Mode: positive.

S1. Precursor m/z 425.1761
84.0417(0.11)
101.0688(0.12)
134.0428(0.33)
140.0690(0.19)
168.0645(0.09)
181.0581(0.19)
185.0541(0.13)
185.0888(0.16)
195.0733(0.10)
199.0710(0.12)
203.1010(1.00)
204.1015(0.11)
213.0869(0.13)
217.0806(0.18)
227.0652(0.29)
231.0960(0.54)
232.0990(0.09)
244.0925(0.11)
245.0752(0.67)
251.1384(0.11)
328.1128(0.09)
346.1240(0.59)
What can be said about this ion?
Precursor loses C12H20O10 to 101.0688. No formula scored well. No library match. Elutes at 2.0 min.

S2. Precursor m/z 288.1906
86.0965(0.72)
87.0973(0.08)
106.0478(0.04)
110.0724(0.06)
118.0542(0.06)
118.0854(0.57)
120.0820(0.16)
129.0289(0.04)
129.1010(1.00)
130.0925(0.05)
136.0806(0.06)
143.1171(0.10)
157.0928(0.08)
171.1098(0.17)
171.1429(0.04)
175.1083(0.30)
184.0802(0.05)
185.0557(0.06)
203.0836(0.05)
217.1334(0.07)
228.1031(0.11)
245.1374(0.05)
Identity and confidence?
Ion C13H26N3O4+, likely [M+H]+ of C13H25N3O4; structure open. Likely class: Polypeptides. Elutes at 2.1 min.
Assigned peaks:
m/z 86.0965 C5H12N+
m/z 118.0854 C5H12NO2+
m/z 129.0289 C4H5N2O3+
m/z 129.1010 C6H13N2O+
m/z 143.1171 C7H15N2O+
m/z 175.1083 C7H15N2O3+
m/z 217.1334 C13H17N2O+
Candidates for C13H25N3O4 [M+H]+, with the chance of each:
Ile-Gly-Val, CCC(C)C(N)C(=O)NCC(=O)NC(C(=O)O)C(C)C: 0.13
Leu-Gly-Val, CC(C)CC(N)C(=O)NCC(=O)NC(C(=O)O)C(C)C: 0.11
none of these: 0.76

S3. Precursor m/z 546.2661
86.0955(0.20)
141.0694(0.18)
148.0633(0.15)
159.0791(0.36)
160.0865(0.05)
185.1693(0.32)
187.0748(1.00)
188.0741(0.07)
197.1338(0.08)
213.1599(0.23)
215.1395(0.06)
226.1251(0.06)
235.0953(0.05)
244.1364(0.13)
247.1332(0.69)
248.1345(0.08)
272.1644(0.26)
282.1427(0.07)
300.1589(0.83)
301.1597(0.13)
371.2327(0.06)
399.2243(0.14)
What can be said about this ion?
By mass alone: 141.0694 C11H9+, 86.0955 C5H12N+. No formula scored well. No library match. Elutes at 2.0 min.

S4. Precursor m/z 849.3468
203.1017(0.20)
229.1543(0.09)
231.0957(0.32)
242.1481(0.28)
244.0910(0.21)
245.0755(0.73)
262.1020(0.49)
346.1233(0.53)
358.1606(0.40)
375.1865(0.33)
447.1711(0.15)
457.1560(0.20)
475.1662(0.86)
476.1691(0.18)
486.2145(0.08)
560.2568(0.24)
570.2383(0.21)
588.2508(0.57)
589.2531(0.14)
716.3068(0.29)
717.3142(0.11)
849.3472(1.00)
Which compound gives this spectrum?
Best ion formula, uncertain: C33H53N8O18+. Elutes at 1.9 min.
Assigned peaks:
m/z 229.1543 C11H21N2O3+
m/z 242.1481 C11H20N3O3+
m/z 849.3472 C33H53N8O18+ precursor

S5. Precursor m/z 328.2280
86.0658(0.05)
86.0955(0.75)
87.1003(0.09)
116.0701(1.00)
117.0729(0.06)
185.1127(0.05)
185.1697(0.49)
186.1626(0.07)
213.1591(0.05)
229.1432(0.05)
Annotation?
By mass alone: 116.0701 C5H10NO2+, 86.0955 C5H12N+. No formula scored well. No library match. Elutes at 2.0 min.

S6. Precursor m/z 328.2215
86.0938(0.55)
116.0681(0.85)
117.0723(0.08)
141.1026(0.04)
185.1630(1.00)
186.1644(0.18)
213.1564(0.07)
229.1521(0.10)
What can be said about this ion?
Composition C16H30N3O4+; not identified further. A better scan would help confirm this. Much of the strong signal is not assigned to this ion. Elutes at 2.0 min.

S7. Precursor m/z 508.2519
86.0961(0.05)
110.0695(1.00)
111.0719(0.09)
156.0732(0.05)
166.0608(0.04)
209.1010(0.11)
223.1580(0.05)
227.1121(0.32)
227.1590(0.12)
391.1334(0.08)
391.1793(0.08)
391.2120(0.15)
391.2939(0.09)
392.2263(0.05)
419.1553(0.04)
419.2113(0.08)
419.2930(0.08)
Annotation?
Ion C22H34N7O7+, likely [M+H]+ of C22H33N7O7; structure open. Likely class: Polypeptides. Elutes at 2.1 min.
Assigned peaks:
m/z 86.0961 C5H12N+
m/z 110.0695 C5H8N3+
m/z 166.0608 C7H8N3O2+
m/z 227.1590 C9H19N6O+
m/z 391.1334 C16H19N6O6+
m/z 419.1553 C19H23N4O7+
Candidates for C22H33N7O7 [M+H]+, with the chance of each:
CCC(C)C(NC(=O)CNC(=O)C1CCC(=O)N1)C(=O)NC(Cc1cnc[nH]1)C(=O)NC(C)C(=O)O (in silico): 0.21
none of these: 0.79

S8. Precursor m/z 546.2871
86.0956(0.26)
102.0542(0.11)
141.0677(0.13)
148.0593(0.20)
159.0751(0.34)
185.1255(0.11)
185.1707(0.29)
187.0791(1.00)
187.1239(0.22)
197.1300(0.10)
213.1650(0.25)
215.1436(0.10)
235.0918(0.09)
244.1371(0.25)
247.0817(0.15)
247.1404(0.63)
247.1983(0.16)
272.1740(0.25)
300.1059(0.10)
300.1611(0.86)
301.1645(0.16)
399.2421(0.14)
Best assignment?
By mass alone: 102.0542 C4H8NO2+, 86.0956 C5H12N+. No formula scored well. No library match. Elutes at 2.0 min.

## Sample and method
Organism: Staphylococcus aureus
Acquired on: impact
Method: positive polarity, MS2
Medium: CA-MHB
Time: 2.5 h
Strain: LAC
Project: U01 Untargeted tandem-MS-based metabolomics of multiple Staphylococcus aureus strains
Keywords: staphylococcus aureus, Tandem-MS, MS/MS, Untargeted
